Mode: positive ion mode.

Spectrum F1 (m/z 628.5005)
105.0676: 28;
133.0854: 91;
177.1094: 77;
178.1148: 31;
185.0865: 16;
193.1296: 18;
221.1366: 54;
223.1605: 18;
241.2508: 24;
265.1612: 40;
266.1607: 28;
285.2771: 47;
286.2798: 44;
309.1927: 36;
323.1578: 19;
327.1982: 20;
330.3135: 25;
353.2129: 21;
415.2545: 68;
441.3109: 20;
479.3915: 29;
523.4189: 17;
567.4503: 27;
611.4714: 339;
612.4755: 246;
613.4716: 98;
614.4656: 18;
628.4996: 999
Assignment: Ion formula probably C32H70NO10+. (p = 0.81). Retention 436 s.
Possible structures for C32H66O10 [M+NH4]+ (probability): 53% CCCCCCCCCCCCCCOCCOCCOCCOCCOCCOCCOCCOCCOCCO | 47% something else
Fragment ions: 105.0676 C8H9+ | 133.0854 C6H13O3+ | 177.1094 C8H17O4+ | 221.1366 C10H21O5+ | 241.2508 C16H33O+ | 265.1612 C12H25O6+ | 266.1607 C11H24NO6+ | 285.2771 C18H37O2+ | 327.1982 C14H31O8+ | 330.3135 C23H40N+ | 415.2545 C18H39O10+ | 479.3915 C26H55O7+ loss of C6H15NO3 | 523.4189 C28H59O8+ loss of C4H11NO2 | 611.4714 C32H67O10+ loss of NH3 | 628.4996 C32H70NO10+ (precursor)

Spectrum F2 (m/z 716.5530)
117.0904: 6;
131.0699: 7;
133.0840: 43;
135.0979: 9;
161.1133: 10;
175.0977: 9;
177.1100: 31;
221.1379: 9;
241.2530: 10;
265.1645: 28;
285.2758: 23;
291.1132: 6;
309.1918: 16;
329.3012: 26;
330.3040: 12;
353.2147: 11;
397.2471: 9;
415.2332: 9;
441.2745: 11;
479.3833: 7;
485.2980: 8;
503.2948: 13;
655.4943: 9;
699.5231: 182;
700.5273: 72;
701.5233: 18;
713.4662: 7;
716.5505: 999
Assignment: Ion formula probably C36H78NO12+. A better scan would help confirm this. (p = 0.58). Retention 435 s.
Possible structures for C36H74O12 [M+NH4]+ (probability): 20% CCCCCCCCCCCCCCOCCOCCOCCOCCOCCOCCOCCOCCOCCOCCOCCO | 80% something else
Fragment ions: 133.0840 C6H13O3+ | 177.1100 C8H17O4+ | 221.1379 C10H21O5+ | 241.2530 C16H33O+ | 265.1645 C12H25O6+ | 285.2758 C18H37O2+ | 329.3012 C20H41O3+ | 353.2147 C16H33O8+ | 655.4943 C34H71O11+ loss of C2H7NO | 699.5231 C36H75O12+ loss of NH3 | 716.5505 C36H78NO12+ (precursor)

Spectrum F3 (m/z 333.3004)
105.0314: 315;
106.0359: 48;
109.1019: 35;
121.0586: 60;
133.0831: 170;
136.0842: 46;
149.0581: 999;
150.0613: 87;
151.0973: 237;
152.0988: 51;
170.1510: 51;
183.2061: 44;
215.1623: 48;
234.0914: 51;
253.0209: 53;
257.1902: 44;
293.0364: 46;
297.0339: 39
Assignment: Ion formula probably C19H41O4+. A better scan would help confirm this. Much of the strong signal is not assigned to this ion. Retention 417 s.

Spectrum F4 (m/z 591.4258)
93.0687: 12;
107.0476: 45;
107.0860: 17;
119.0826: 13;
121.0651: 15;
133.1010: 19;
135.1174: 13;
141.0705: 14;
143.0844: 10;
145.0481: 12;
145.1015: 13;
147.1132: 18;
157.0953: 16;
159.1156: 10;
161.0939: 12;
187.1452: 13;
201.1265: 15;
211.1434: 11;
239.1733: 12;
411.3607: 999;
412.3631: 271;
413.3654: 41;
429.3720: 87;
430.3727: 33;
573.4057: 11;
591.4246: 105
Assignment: Tentatively CCC(CCC(C)C1CCC2C3C(=O)C=C4CC(OC5OC(CO)C(O)C(O)C5O)CCC4(C)C3CCC12C)C(C)C or a related isomer (C35H58O7, [M+H]+). (p = 0.60). Retention 435 s.
Possible structures for C35H58O7 [M+H]+ (probability): 60% CCC(CCC(C)C1CCC2C3C(=O)C=C4CC(OC5OC(CO)C(O)C(O)C5O)CCC4(C)C3CCC12C)C(C)C | 40% something else
Fragment ions: 107.0476 C7H7O+ | 411.3607 C29H47O+ loss of C6H12O6 | 429.3720 C29H49O2+ loss of C6H10O5 | 591.4246 C35H59O7+ (precursor)

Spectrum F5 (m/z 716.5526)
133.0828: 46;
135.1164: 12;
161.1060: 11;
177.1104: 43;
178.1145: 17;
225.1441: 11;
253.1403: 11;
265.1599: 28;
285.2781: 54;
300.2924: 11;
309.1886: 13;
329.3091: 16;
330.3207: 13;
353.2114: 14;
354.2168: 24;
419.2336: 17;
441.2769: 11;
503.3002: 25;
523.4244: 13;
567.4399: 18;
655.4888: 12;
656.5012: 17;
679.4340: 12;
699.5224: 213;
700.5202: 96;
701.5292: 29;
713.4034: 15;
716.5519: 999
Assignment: Ion formula probably C36H78NO12+. A better scan would help confirm this. (p = 0.71). Retention 434 s.
Fragment ions: 135.1164 C10H15+ | 177.1104 C8H17O4+ | 253.1403 C14H21O4+ | 285.2781 C18H37O2+ | 309.1886 C14H29O7+ | 503.3002 C22H47O12+ | 567.4399 C30H63O9+ loss of C6H15NO3 | 655.4888 C34H71O11+ loss of C2H7NO | 699.5224 C36H75O12+ loss of NH3 | 700.5202 C35H74NO12+ loss of CH4 | 716.5519 C36H78NO12+ (precursor)

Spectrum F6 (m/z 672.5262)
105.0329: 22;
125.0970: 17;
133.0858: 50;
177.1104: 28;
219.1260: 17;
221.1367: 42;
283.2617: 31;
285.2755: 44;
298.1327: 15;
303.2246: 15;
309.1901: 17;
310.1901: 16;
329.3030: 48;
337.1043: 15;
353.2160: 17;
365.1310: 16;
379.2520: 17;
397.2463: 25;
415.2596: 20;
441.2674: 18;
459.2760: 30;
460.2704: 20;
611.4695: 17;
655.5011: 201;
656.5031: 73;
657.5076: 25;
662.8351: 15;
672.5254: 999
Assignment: Likely formula C34H70O11 ([M+NH4]+, ion C34H74NO11+). (p = 0.90). Retention 437 s.
Possible structures for C34H70O11 [M+NH4]+ (probability): 53% CCCCCCCCCCCCCCOCCOCCOCCOCCOCCOCCOCCOCCOCCOCCO | 47% something else
Fragment ions: 105.0329 C7H5O+ | 125.0970 C8H13O+ | 133.0858 C6H13O3+ | 177.1104 C8H17O4+ | 221.1367 C10H21O5+ | 283.2617 C18H35O2+ | 285.2755 C18H37O2+ | 309.1901 C14H29O7+ | 329.3030 C20H41O3+ | 353.2160 C16H33O8+ | 459.2760 C20H43O11+ | 460.2704 C19H42NO11+ | 611.4695 C32H67O10+ loss of C2H7NO | 655.5011 C34H71O11+ loss of NH3 | 672.5254 C34H74NO11+ (precursor)

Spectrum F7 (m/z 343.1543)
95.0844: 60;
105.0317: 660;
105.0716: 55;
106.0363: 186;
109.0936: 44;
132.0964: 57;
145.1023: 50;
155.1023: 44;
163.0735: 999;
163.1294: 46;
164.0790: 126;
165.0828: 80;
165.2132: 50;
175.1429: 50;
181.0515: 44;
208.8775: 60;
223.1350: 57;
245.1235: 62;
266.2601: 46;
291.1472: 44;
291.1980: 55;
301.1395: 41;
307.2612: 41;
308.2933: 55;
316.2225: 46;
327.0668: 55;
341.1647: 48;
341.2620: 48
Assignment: Likely formula C20H22O5 ([M+H]+, ion C20H23O5+). A better scan would help confirm this. (p = 0.81). Retention 419 s.
Possible structures for C20H22O5 [M+H]+ (probability): 30% Di(propylene glycol) dibenzoate, CC(COCC(C)OC(=O)c1ccccc1)OC(=O)c1ccccc1 | 17% 2-(2-benzoyloxypropoxy)propyl benzoate, CC(COC(=O)c1ccccc1)OCC(C)OC(=O)c1ccccc1 | 10% 3-(3-benzoyloxypropoxy)propyl benzoate, O=C(OCCCOCCCOC(=O)c1ccccc1)c1ccccc1 | 3% 3-(2-benzoyloxypropoxy)propyl benzoate, CC(COCCCOC(=O)c1ccccc1)OC(=O)c1ccccc1 | 40% something else
Fragment ions: 95.0844 C7H11+ | 105.0317 C7H5O+ | 163.0735 C10H11O2+ loss of C10H12O3 | 301.1395 C18H21O4+ loss of C2H2O

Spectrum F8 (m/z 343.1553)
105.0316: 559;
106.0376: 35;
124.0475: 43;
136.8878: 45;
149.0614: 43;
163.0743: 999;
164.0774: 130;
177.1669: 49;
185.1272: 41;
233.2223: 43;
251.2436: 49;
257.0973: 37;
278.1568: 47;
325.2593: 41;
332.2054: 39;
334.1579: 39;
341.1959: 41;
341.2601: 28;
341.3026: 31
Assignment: Ion formula probably C20H23O5+. A better scan would help confirm this. (p = 0.59). Retention 426 s.
Possible structures for C20H22O5 [M+H]+ (probability): 23% Di(propylene glycol) dibenzoate, CC(COCC(C)OC(=O)c1ccccc1)OC(=O)c1ccccc1 | 12% 2-(2-benzoyloxypropoxy)propyl benzoate, CC(COC(=O)c1ccccc1)OCC(C)OC(=O)c1ccccc1 | 5% 3-(3-benzoyloxypropoxy)propyl benzoate, O=C(OCCCOCCCOC(=O)c1ccccc1)c1ccccc1 | 60% something else
Fragment ions: 105.0316 C7H5O+ | 163.0743 C10H11O2+ loss of C10H12O3

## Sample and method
Sample origin: Homo sapiens
MS platform: maXis
Sample: material: skin swab
Project: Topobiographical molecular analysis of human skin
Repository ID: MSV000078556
